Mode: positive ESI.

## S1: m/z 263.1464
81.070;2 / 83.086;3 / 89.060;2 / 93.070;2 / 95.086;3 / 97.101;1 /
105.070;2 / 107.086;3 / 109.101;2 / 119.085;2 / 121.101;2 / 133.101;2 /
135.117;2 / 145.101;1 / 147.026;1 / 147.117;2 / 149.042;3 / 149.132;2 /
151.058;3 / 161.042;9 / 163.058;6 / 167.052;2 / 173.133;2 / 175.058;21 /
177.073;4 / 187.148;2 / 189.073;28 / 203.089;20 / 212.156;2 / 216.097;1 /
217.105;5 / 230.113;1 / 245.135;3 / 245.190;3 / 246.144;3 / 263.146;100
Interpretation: Neutral losses: C2H6O to 217.105. Likely formula C16H22OS ([M+H]+, ion C16H23OS+). Elutes at 9.7 min.
Candidates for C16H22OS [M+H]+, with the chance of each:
  CC1(C)CCCC2(C)c3ccccc3S(=O)CC12 (in silico) 0.11
  something else 0.89

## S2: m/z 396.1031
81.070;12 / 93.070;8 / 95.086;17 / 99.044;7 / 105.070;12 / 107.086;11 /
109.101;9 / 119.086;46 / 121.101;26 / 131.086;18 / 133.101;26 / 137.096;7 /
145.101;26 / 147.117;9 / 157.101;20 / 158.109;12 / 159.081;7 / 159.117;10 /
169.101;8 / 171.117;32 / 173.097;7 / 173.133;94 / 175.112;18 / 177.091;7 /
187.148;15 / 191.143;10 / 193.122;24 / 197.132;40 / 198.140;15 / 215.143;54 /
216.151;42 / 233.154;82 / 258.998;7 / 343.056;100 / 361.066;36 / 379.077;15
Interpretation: Neutral losses: NH3 to 379.077, H2O + NH3 to 361.066. By mass alone: 173.133 C13H17+, 171.117 C13H15+, 119.086 C9H11+. Elutes at 9.8 min.

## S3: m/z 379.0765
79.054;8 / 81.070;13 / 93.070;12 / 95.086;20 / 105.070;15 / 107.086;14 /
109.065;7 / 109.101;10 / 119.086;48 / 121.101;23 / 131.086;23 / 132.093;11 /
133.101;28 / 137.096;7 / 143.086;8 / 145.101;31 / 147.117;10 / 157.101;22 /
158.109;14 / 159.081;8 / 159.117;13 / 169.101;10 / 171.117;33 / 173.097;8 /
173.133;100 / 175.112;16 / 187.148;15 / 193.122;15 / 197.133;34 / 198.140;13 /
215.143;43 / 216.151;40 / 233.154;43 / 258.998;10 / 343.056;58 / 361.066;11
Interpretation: Neutral losses: H2O to 361.066, 2 H2O to 343.056. By mass alone: 173.133 C13H17+, 171.117 C13H15+, 119.086 C9H11+. Candidate ion formulas, none certain: C16H20BrN4O2+ (94% of fragment height); C19H20ClO4S+ (94% of fragment height). The first would be C16H19BrN4O2 as [M+H]+. Elutes at 9.8 min.

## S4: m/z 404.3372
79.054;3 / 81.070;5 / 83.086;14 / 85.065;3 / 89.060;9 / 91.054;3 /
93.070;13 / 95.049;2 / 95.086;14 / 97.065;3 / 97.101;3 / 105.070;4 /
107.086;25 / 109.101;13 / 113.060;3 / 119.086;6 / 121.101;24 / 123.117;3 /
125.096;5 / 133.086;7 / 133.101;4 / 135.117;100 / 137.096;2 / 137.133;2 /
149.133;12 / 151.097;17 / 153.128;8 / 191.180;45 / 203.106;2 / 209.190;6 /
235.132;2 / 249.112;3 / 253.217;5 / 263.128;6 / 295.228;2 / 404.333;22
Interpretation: By mass alone: 135.117 C10H15+, 121.101 C9H13+, 107.086 C8H11+. Candidate ion formulas, none certain: C22H46NO5+ (93% of fragment height). The first would be C22H42O5 as [M+NH4]+. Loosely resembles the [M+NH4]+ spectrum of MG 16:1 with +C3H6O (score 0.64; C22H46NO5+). Elutes at 9.8 min.

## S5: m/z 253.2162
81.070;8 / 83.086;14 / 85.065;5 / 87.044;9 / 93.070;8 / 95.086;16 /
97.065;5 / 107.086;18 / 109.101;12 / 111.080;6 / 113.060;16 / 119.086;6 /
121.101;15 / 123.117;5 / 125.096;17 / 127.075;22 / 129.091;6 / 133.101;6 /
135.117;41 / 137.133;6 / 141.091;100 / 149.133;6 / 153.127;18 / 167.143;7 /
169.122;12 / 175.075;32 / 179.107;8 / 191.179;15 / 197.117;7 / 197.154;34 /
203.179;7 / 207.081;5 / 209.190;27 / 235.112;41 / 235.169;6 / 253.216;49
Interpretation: Neutral losses: C4H8 to 197.154. Best ion formula, uncertain: C16H29O2+. Elutes at 9.9 min.

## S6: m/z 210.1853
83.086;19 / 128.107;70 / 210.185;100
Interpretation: Likely formula C13H23NO ([M+H]+, ion C13H24NO+). Elutes at 9.9 min.
Candidates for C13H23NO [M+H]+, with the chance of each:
  N,N-dicyclohexylformamide, O=CN(C1CCCCC1)C1CCCCC1 0.40
  N-cyclohexylcyclohexanecarboxamide, O=C(NC1CCCCC1)C1CCCCC1 0.07
  something else 0.53

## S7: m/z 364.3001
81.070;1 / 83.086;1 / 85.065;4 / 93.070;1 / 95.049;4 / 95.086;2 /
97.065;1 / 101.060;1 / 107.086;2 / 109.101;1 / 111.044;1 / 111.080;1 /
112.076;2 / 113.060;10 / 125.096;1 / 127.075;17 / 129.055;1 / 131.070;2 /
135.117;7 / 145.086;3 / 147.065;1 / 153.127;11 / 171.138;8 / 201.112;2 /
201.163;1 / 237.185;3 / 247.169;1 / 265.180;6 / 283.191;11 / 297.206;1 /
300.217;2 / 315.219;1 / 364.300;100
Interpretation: By mass alone: 153.127 C10H17O+, 127.075 C7H11O2+, 113.060 C6H9O2+. Elutes at 9.9 min.

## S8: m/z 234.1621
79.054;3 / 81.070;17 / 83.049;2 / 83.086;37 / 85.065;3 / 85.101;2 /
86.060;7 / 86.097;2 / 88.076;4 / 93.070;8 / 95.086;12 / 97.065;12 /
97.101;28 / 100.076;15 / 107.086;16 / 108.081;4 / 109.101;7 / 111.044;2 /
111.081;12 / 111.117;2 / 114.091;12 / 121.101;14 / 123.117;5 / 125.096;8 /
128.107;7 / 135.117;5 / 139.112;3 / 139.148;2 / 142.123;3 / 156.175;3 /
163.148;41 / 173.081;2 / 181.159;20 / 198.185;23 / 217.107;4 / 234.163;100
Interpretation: Neutral losses: HCl to 198.185. Best ion formula, uncertain: C12H25ClNO+. Elutes at 9.9 min.

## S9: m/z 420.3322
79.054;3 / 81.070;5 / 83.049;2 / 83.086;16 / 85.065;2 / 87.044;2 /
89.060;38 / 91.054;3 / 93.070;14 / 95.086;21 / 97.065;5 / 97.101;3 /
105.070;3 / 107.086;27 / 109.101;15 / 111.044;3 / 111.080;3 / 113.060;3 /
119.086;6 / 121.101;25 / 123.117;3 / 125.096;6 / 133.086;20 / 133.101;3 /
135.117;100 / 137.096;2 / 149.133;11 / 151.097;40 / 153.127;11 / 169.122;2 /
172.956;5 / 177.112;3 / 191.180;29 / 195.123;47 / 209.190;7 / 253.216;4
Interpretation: Likely formula C22H42O6 ([M+NH4]+, ion C22H46NO6+). Elutes at 9.9 min.

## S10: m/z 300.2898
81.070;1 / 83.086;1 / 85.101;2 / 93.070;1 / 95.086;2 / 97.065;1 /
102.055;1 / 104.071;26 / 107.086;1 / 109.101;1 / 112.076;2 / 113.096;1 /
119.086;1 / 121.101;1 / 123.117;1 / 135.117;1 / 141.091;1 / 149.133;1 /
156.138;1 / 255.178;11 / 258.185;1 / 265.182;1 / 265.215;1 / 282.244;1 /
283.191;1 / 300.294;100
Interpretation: By mass alone: 104.071 C4H10NO2+, 95.086 C7H11+, 85.101 C6H13+. Elutes at 9.9 min.

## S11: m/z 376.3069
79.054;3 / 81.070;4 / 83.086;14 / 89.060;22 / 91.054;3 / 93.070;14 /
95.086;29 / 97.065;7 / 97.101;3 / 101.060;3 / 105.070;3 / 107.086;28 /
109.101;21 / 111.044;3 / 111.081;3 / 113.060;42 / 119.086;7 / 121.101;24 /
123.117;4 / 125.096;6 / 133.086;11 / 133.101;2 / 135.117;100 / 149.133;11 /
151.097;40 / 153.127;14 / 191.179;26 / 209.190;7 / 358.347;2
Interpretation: By mass alone: 151.097 C6H15O4+, 135.117 C10H15+, 113.060 C6H9O2+. Candidate ion formulas, none certain: C20H42NO5+ (97% of fragment height). Elutes at 9.9 min.

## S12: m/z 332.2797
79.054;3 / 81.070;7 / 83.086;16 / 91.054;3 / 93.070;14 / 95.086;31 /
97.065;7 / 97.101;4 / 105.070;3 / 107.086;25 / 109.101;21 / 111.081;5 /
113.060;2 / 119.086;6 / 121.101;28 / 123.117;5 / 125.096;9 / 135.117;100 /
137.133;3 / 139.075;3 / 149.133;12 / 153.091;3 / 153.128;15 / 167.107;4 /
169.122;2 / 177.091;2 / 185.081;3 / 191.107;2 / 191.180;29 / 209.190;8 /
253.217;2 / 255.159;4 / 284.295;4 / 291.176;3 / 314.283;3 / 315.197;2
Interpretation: Likely formula C18H34O4 ([M+NH4]+, ion C18H38NO4+). Elutes at 9.9 min.
Candidates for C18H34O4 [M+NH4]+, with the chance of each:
  CC(C)CC(C)(C#CC(C)(CC(C)C)OCCO)OCCO 0.29
  something else 0.71

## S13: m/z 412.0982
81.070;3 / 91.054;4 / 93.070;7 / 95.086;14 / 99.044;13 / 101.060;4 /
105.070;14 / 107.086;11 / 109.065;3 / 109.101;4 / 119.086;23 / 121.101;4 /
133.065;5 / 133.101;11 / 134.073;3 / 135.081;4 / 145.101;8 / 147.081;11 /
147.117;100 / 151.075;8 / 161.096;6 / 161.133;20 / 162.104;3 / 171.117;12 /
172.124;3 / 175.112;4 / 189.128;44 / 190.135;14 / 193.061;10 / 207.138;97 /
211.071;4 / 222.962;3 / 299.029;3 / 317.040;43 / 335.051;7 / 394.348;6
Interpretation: By mass alone: 161.133 C12H17+, 147.117 C11H15+, 119.086 C9H11+. Elutes at 9.9 min.

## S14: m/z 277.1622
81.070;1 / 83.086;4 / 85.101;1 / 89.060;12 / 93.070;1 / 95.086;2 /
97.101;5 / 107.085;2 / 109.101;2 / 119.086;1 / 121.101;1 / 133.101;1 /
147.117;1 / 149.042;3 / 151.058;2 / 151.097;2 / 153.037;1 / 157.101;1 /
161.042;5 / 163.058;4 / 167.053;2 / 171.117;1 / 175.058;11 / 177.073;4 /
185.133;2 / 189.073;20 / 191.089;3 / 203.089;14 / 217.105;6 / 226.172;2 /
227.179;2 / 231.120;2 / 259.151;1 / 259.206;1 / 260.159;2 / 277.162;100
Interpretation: Neutral losses: C2H6O to 231.120. Best ion formula, uncertain: C17H25OS+. A better scan would help confirm this. Elutes at 10.0 min.

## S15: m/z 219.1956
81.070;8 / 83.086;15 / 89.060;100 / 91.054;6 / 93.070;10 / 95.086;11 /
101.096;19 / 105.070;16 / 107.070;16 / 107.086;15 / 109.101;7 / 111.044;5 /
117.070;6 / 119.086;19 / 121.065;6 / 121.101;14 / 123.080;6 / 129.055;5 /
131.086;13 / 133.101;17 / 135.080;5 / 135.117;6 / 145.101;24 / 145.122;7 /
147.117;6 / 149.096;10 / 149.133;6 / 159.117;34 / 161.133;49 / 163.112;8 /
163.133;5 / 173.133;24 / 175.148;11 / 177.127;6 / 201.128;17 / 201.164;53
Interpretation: Likely formula C12H26O3 ([M+H]+, ion C12H27O3+). Elutes at 10.1 min.

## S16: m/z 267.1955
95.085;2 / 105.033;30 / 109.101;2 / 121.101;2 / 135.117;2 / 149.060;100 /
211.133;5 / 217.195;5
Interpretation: Likely formula C16H26O3 ([M+H]+, ion C16H27O3+). Some main peaks are unassigned, so the spectrum may be mixed. Elutes at 10.1 min.

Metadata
Source given for the study: environmental samples
MS platform: Q Exactive
Study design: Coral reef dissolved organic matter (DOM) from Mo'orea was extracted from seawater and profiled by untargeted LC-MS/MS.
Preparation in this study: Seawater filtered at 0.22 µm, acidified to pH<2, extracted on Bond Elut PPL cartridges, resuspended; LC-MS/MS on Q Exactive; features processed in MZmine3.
Material: seawater DOM (PPL extract)
Setting: coral reef, Mo'orea
Method: Q Exactive LC-MS/MS, PPL extract
Project: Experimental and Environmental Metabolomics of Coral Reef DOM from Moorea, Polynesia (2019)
